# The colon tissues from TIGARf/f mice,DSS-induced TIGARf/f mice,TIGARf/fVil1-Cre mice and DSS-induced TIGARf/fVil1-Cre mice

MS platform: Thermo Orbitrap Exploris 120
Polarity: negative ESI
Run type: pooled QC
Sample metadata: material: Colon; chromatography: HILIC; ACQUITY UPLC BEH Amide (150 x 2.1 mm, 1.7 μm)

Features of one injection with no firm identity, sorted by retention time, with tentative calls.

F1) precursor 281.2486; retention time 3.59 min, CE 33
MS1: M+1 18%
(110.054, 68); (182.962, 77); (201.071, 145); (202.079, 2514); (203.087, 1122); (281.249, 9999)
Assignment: The ion is C18H33O2-.

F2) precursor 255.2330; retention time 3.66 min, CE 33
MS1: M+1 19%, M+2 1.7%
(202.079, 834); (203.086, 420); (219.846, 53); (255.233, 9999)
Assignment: Ion C16H31O2-, likely [M-H]- of C16H32O2; structure open.

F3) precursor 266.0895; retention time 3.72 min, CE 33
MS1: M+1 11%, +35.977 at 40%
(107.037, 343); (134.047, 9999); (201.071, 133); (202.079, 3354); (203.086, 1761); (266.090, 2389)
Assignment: Losses from the precursor: C5H8O4 to 134.047. [M-H]- of C10H13N5O4; best candidate, uncertain: Adenosine, Nc1ncnc2c1ncn2C1OC(CO)C(O)C1O. (p = 0.52).
Structure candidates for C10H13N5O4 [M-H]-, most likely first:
- Adenosine, Nc1ncnc2c1ncn2C1OC(CO)C(O)C1O (52%)
- none of these (48%)

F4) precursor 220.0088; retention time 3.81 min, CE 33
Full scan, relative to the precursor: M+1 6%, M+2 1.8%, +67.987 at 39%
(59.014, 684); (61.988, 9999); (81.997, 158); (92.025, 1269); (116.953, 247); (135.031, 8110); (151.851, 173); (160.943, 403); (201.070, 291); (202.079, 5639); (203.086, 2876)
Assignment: Fragments with one fitting formula: 59.014 C2H3O2-. No formula scored well. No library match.

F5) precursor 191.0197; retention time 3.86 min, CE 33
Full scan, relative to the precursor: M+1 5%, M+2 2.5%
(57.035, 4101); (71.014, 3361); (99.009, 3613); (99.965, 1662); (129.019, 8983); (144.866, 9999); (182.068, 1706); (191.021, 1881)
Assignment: Fragment formulas: 129.019 C5H5O4-, 99.009 C4H3O3-, 71.014 C3H3O2-, 57.035 C3H5O-. Ion C6H7O7-, likely [M-H]- of C6H8O7; structure open. (p = 0.97).
Structure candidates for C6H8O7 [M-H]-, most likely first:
- Citric acid, O=C(O)CC(O)(CC(=O)O)C(=O)O (22%)
- Isocitric acid, O=C(O)CC(C(=O)O)C(O)C(=O)O (11%)
- Glucaro-1,4-lactone, O=C1OC(C(O)C(=O)O)C(O)C1O (8%)
- none of these (59%)

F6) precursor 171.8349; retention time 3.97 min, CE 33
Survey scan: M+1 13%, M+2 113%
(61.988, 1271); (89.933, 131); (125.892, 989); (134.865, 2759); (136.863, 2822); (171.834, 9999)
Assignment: Likely inorganic or metal-containing ion. (p = 0.80)

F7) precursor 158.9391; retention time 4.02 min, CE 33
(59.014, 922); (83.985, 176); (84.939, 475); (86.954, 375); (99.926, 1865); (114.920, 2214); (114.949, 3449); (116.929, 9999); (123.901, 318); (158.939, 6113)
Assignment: Likely inorganic or metal-containing ion. (p = 0.80)

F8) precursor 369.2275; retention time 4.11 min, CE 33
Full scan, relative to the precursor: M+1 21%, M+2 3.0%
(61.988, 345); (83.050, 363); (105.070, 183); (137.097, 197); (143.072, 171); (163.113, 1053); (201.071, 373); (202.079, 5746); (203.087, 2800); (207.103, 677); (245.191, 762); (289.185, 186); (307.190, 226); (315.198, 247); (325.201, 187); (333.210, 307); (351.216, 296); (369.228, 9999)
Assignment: Assigned ions: 245.191 C17H25O-, 207.103 C12H15O3-, 163.113 C11H15O-. The ion is C20H33O6-.

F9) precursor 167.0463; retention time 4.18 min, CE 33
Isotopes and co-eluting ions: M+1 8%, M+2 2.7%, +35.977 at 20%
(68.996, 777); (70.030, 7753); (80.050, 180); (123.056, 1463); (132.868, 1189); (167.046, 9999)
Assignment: Losses from the precursor: CO2 to 123.056. Fragments: 123.056 C6H7N2O-, 70.030 C3H4NO-. Ion C7H7N2O3-, likely [M-H]- of C7H8N2O3; structure open. (p = 0.90).
Structure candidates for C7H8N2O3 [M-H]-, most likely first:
- 4-(2-cyanoethylamino)-4-oxobut-2-enoic acid, N#CCCNC(=O)C=CC(=O)O (21%)
- N-(prop-2-enoylcarbamoyl)prop-2-enamide, C=CC(=O)NC(=O)NC(=O)C=C (5%)
- none of these (74%)

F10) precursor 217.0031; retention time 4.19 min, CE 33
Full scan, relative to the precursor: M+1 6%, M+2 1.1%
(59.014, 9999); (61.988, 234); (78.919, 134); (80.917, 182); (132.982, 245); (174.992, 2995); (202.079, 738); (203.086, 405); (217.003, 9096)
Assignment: Losses from the precursor: C2H2O to 174.992. Fragments with one fitting formula: 59.014 C2H3O2-. Formula candidates: C4H11O6P2-, score 0.08. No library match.

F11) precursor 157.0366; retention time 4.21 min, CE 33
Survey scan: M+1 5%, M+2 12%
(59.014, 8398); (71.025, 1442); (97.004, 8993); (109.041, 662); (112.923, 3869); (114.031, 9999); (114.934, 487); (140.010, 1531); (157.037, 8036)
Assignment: Losses from the precursor: NH3 to 140.010, HNCO to 114.031. Peaks explained: 114.031 C3H4N3O2-, 97.004 C3HN2O2-, 59.014 C2H3O2-. [M-H]- of C4H6N4O3, probably Allantoin, NC(=O)NC1N=C(O)N=C1O. (p = 0.80).
Structure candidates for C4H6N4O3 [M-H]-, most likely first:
- Allantoin, NC(=O)NC1N=C(O)N=C1O (80%)
- (5-hydroxy-2-oxo-1H-imidazol-3-yl)urea, NC(=O)Nn1cc(O)[nH]c1=O (3%)
- none of these (17%)

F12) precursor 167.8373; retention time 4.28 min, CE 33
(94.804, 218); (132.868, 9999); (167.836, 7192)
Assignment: Likely inorganic or metal-containing ion. A better scan would help confirm this. (p = 0.71)

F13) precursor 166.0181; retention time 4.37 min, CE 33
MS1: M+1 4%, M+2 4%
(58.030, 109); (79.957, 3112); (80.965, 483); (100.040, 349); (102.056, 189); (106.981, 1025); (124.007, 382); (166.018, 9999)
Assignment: Likely inorganic or metal-containing ion. (p = 0.80)

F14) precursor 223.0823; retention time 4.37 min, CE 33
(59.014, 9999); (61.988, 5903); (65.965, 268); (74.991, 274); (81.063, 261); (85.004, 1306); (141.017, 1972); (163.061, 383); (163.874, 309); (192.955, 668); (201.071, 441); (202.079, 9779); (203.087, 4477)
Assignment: The ion is C8H15O7-. This ion alone may not settle the call. Much of the strong signal is not assigned to this ion. The spectrum may be mixed.

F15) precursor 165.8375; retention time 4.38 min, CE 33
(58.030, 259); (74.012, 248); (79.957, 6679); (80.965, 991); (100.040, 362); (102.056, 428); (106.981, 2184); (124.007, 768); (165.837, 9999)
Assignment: Likely inorganic or metal-containing ion. (p = 0.80) The spectrum may be mixed.

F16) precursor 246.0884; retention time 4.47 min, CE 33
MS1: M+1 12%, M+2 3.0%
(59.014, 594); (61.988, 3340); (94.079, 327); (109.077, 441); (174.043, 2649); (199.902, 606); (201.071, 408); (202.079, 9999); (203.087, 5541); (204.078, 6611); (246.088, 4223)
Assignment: Losses from the precursor: C2H2O to 204.078. Fragments with one fitting formula: 59.014 C2H3O2-. No formula scored well. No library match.

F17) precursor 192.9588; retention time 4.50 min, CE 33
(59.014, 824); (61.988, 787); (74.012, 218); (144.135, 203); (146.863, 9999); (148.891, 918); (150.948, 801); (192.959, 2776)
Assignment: Likely inorganic or metal-containing ion. (p = 0.80) The spectrum may be mixed.

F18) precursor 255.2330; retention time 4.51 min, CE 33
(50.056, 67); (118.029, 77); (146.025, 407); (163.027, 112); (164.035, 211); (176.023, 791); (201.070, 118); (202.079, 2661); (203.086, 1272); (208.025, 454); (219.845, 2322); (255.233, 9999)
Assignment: Ion C16H31O2-, likely [M-H]- of C16H32O2; structure open. The spectrum may be mixed.

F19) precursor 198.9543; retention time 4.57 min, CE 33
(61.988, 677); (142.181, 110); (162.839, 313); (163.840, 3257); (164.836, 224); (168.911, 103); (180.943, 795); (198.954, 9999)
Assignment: Likely inorganic or metal-containing ion. (p = 0.80)

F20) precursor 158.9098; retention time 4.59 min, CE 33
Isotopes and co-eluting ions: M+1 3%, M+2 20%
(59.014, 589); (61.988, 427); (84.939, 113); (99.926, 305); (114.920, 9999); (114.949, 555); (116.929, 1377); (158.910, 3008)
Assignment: Likely inorganic or metal-containing ion. (p = 0.80)

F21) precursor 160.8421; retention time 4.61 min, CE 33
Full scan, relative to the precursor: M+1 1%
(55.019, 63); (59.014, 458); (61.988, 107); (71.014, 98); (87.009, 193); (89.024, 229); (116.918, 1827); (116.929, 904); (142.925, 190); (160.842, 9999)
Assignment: No formula scored well. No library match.

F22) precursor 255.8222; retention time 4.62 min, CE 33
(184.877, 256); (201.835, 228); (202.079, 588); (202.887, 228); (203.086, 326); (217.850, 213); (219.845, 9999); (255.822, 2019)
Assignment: Likely inorganic or metal-containing ion. (p = 0.80)

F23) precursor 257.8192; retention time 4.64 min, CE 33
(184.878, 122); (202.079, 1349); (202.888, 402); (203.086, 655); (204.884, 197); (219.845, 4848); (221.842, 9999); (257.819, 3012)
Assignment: Likely inorganic or metal-containing ion. (p = 0.80)

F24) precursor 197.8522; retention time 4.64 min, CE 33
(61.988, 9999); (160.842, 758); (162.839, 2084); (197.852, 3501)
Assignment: Likely inorganic or metal-containing ion. (p = 0.80) The spectrum may be mixed.

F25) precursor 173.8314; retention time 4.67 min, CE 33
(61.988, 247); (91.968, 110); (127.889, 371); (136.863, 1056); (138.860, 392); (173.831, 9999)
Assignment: Likely inorganic or metal-containing ion. (p = 0.80)
